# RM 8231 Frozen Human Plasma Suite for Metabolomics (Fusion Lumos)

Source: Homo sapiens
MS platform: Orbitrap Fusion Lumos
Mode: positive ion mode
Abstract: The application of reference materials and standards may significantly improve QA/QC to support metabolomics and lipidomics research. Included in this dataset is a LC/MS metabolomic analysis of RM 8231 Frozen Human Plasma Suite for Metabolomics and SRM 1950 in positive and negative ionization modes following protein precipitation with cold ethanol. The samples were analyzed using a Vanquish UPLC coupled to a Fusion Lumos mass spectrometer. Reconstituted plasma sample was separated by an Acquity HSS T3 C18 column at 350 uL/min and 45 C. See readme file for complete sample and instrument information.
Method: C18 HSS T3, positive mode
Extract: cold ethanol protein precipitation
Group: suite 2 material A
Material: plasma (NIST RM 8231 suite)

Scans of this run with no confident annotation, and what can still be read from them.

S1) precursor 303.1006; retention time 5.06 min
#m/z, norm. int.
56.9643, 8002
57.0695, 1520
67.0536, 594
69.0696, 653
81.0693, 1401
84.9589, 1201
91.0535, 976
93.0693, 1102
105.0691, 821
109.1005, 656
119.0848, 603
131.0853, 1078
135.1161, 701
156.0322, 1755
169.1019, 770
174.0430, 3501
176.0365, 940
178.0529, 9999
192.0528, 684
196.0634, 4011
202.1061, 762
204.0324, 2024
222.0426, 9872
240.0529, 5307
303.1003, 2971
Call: Probably not a sample metabolite as such: calcium adduct ion, CaC14H19N2O3+. Confidence 0.52.

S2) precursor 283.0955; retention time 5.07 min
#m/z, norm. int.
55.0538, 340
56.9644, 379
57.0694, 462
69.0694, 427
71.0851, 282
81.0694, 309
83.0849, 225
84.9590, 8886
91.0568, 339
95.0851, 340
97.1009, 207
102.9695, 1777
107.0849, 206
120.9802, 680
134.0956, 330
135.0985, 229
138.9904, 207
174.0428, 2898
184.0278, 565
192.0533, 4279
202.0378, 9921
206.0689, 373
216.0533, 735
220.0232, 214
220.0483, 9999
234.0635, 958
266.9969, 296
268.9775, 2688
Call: Probably not a sample metabolite as such: calcium adduct ion, CaC11H19N2O4+. A better scan would help confirm this. Confidence 0.77.

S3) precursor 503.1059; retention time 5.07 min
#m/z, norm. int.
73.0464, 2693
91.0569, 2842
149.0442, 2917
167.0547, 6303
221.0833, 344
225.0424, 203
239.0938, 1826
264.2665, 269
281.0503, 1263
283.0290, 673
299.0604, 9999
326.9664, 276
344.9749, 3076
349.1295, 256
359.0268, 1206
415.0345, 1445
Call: By mass alone: 167.0547 C6H7N4O2+, 149.0442 C6H5N4O+.

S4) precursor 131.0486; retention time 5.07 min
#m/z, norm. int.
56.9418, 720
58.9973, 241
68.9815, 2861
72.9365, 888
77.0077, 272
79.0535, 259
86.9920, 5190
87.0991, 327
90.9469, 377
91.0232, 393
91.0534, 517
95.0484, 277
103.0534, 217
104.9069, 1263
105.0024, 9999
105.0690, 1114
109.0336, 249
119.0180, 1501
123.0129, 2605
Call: Ion formula C9H7O+; adduct and structure open. A better scan would help confirm this. Some main peaks are unassigned, so the spectrum may be mixed.

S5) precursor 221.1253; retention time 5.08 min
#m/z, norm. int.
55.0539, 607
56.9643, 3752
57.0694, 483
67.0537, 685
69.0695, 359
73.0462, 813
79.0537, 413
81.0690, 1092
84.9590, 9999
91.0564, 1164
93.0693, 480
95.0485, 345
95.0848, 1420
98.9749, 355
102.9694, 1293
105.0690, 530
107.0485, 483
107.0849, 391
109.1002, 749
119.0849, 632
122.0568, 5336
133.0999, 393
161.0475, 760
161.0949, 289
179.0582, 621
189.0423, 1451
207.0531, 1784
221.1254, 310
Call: Best ion formula, uncertain: C10H18N2NaO2+. Some main peaks are unassigned, so the spectrum may be mixed.

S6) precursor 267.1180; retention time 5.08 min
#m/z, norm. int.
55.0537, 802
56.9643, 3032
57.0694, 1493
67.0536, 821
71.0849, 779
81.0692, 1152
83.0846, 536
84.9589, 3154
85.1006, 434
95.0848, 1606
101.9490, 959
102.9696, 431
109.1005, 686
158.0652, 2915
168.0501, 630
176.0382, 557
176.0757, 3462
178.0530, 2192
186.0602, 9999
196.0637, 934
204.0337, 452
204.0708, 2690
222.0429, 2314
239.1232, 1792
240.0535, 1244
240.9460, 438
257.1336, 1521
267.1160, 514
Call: Mass differences fit CO to 239.1232. By mass alone: 109.1005 C8H13+, 95.0848 C7H11+, 83.0846 C6H11+, 81.0692 C6H9+, 71.0849 C5H11+, 67.0536 C5H7+, 57.0694 C4H9+, 55.0537 C4H7+.

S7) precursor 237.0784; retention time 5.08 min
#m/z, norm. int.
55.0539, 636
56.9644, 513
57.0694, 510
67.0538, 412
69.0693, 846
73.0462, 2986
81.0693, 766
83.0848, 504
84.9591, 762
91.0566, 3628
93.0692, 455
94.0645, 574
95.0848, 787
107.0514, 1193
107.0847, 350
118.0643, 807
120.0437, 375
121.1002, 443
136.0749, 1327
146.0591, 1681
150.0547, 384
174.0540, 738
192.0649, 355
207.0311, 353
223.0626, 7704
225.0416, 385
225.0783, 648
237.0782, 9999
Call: Reads as siloxane background ion. Confidence 0.95.

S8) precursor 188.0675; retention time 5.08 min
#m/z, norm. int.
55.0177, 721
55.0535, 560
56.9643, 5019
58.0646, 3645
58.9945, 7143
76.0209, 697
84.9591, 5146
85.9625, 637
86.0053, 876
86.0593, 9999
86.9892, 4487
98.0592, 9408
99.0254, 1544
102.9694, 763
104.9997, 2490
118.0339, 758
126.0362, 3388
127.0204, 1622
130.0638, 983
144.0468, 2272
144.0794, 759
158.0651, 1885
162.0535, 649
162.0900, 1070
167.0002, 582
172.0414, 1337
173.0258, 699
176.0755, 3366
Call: Ion formula C9H11NNaO2+; adduct and structure open. This ion alone may not settle the call. Some main peaks are unassigned, so the spectrum may be mixed.
